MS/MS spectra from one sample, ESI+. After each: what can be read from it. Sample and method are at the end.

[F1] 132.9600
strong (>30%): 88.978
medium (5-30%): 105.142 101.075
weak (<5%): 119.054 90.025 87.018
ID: Likely inorganic or metal-containing ion. A better scan would help confirm this. RT 681 s.

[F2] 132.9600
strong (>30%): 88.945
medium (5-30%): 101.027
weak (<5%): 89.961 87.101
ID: Likely inorganic or metal-containing ion. A better scan would help confirm this. RT 679 s.

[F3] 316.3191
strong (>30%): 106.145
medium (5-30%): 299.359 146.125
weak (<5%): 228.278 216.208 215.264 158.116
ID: Ion formula probably C19H42NO2+. A better scan would help confirm this. Some main peaks are unassigned, so the spectrum may be mixed. RT 680 s.

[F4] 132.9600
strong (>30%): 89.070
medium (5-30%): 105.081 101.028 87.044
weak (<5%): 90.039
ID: Likely inorganic or metal-containing ion. A better scan would help confirm this. RT 679 s.

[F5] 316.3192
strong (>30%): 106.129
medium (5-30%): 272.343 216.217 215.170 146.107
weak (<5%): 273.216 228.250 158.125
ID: Ion formula probably C19H42NO2+. A better scan would help confirm this. Some main peaks are unassigned, so the spectrum may be mixed. RT 680 s.

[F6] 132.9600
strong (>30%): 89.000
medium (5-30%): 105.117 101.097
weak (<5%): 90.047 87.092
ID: Likely inorganic or metal-containing ion. A better scan would help confirm this. RT 680 s.

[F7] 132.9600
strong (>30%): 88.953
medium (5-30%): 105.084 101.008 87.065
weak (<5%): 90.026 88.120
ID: Likely inorganic or metal-containing ion. A better scan would help confirm this. RT 682 s.

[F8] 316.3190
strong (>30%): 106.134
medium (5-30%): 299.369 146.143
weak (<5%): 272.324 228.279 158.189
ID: Ion formula probably C19H42NO2+. A better scan would help confirm this. Some main peaks are unassigned, so the spectrum may be mixed. RT 679 s.

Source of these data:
Species: Homo sapiens
Acquired on: LTQ Orbitrap Velos (Thermo Scientific)
Preparation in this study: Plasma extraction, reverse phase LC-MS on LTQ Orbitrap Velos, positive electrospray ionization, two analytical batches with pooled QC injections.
Sample metadata: material: maternal plasma
Project: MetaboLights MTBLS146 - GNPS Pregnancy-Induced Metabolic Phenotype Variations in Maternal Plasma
Keywords: Homo sapiens
